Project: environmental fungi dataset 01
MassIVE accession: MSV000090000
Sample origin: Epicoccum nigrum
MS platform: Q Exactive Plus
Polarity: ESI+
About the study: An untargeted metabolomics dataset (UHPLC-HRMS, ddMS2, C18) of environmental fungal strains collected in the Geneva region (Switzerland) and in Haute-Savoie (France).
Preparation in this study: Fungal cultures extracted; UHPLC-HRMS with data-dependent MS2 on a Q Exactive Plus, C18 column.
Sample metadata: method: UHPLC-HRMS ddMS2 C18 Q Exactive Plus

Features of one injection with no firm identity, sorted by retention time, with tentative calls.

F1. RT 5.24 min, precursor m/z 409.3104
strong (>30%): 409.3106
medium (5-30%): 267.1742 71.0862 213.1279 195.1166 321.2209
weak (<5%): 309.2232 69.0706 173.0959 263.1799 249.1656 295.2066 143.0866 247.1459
Formula: undetermined. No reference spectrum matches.

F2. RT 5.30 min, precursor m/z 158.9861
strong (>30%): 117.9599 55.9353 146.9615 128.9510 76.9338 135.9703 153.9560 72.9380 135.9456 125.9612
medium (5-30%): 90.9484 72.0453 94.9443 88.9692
Reads as inorganic or metal-containing ion. Estimated probability 0.80.

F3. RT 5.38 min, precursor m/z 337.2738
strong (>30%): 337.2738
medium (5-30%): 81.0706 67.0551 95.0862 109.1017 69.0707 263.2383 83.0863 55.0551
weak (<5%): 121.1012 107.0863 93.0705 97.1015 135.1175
Fragments with one fitting formula: 135.1175 C10H15+, 121.1012 C9H13+, 109.1017 C8H13+, 107.0863 C8H11+, 97.1015 C7H13+, 95.0862 C7H11+, 93.0705 C7H9+. Formula: undetermined. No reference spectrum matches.

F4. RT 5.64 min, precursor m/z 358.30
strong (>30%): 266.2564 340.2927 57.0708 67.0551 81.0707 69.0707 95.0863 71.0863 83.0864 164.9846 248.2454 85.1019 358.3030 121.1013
Fragments with one fitting formula: 121.1013 C9H13+, 85.1019 C6H13+. Formula: undetermined. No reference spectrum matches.
